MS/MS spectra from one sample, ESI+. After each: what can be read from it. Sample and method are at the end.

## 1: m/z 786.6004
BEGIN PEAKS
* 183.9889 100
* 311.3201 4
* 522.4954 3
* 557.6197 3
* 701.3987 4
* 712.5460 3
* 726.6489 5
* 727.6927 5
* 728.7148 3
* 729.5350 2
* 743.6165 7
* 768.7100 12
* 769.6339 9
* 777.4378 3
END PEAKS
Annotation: Ion formula probably C44H85NO8P+. RT 82.8 min.

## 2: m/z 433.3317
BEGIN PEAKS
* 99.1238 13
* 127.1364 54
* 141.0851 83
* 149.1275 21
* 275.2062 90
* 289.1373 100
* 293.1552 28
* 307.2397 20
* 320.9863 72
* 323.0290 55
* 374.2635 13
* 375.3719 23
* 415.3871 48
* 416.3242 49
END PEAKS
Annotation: Ion formula probably C27H45O4+. This scan alone may not settle the call. Some main peaks are unassigned, so the spectrum may be mixed. RT 82.8 min.

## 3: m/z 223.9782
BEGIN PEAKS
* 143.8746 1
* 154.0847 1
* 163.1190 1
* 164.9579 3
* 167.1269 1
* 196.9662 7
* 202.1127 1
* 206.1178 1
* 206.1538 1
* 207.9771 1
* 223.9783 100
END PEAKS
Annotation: Likely inorganic or metal-containing ion. (p = 0.80). RT 82.8 min.

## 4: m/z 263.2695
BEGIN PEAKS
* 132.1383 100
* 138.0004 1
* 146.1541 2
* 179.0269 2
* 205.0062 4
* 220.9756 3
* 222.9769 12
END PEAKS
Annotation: Ion formula probably C14H35N2O2+. (p = 0.81). RT 82.9 min.
Assigned peaks: m/z 132.1383 C7H18NO+

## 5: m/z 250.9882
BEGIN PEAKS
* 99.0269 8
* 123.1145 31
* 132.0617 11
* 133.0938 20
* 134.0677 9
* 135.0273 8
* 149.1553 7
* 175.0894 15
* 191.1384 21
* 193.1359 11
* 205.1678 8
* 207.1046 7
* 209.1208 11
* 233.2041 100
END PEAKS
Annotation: Likely inorganic or metal-containing ion. This scan alone may not settle the call. (p = 0.78). RT 83.1 min.

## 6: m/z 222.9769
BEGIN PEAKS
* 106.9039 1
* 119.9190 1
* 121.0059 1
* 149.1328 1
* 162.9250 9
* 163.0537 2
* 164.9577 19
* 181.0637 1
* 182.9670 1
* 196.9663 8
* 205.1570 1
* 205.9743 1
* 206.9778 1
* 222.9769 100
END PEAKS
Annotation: Likely inorganic or metal-containing ion. (p = 0.80). RT 83.1 min.

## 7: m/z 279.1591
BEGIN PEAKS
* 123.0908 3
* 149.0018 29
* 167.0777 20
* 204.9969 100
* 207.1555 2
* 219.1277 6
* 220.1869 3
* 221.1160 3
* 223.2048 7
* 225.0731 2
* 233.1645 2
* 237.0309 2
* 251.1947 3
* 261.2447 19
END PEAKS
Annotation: Composition C16H23O4+; not identified further. This scan alone may not settle the call. Some main peaks are unassigned, so the spectrum may be mixed. RT 83.2 min.

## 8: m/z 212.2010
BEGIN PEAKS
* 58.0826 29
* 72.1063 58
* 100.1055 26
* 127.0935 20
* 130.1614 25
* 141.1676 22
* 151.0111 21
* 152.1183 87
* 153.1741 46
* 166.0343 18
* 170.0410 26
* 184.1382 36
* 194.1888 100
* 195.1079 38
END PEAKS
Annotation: Ion formula probably C13H26NO+. Some main peaks are unassigned, so the spectrum may be mixed. RT 83.2 min.

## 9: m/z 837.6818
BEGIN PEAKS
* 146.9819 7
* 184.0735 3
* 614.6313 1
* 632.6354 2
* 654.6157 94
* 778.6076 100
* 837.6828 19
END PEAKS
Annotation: Probably SM 42:1;O2, C47H95N2O6P, as [M+Na]+. (p = 0.80). RT 83.3 min.
Assigned peaks: m/z 837.6828 C47H95N2NaO6P+ precursor; m/z 778.6076 C44H86NNaO6P+ loss of C3H9N; m/z 146.9819 C2H5NaO4P+

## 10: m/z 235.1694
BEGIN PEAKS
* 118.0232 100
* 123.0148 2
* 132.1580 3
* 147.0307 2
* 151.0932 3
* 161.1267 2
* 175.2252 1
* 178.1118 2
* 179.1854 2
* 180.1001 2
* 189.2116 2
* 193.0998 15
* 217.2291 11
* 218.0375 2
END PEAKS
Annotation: Ion formula probably C15H23O2+. This scan alone may not settle the call. Some main peaks are unassigned, so the spectrum may be mixed. RT 83.3 min.

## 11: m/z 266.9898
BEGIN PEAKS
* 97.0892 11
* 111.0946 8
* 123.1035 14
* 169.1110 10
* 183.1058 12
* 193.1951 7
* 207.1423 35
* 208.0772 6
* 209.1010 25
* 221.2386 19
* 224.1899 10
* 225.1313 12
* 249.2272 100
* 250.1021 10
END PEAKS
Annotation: Likely inorganic or metal-containing ion. This scan alone may not settle the call. (p = 0.78). RT 83.4 min.

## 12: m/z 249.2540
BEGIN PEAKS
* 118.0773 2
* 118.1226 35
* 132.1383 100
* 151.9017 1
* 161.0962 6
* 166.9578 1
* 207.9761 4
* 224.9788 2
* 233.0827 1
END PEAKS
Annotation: Low-mass fragments fit 132.1383 C7H18NO+, 118.1226 C6H16NO+. RT 83.4 min.

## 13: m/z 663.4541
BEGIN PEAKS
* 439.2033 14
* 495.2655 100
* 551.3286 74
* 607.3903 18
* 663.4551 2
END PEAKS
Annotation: [M+H]+ of C42H63O4P, probably Tris(2,4-di-tert-butylphenyl)phosphate, CC(C)(C)c1ccc(OP(=O)(Oc2ccc(C(C)(C)C)cc2C(C)(C)C)Oc2ccc(C(C)(C)C)cc2C(C)(C)C)c(C(C)(C)C)c1. Class: Organic phosphoric acids and derivatives. (p = 0.80). RT 83.4 min.
Assigned peaks: m/z 663.4551 C42H64O4P+ precursor; m/z 607.3903 C38H56O4P+ loss of C4H8; m/z 551.3286 C34H48O4P+; m/z 495.2655 C30H40O4P+; m/z 439.2033 C26H32O4P+
Ranked candidates for C42H63O4P [M+H]+: Tris(2,4-di-tert-butylphenyl)phosphate, CC(C)(C)c1ccc(OP(=O)(Oc2ccc(C(C)(C)C)cc2C(C)(C)C)Oc2ccc(C(C)(C)C)cc2C(C)(C)C)c(C(C)(C)C)c1: 0.80; tris(3,5-ditert-butylphenyl) phosphate, CC(C)(C)c1cc(OP(=O)(Oc2cc(C(C)(C)C)cc(C(C)(C)C)c2)Oc2cc(C(C)(C)C)cc(C(C)(C)C)c2)cc(C(C)(C)C)c1: 0.04; something else: 0.16

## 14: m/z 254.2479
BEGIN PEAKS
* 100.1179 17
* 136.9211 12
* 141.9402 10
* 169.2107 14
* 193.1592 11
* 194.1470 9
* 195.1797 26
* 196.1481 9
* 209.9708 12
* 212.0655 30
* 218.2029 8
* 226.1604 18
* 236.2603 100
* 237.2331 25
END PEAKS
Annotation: Ion formula probably C16H32NO+. This scan alone may not settle the call. Some main peaks are unassigned, so the spectrum may be mixed. RT 83.5 min.

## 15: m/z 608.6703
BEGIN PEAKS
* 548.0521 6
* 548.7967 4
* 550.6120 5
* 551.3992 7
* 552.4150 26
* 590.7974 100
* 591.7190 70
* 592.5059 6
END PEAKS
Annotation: Likely inorganic or metal-containing ion. (p = 0.80). RT 83.6 min.

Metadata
Species: Homo sapiens
Mass spectrometer: LTQ Orbitrap Velos
Preparation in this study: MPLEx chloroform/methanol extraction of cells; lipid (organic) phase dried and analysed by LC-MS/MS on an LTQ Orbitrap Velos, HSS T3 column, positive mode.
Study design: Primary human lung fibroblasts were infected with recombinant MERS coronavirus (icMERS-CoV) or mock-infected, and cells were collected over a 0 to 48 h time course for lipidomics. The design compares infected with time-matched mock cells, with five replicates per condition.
Sample: material: primary lung fibroblasts; treatment: icMERS-CoV infection; time: 36 h; method: lipidomics LC-MS/MS, positive mode, HSS T3, LTQ Orbitrap Velos
Dataset: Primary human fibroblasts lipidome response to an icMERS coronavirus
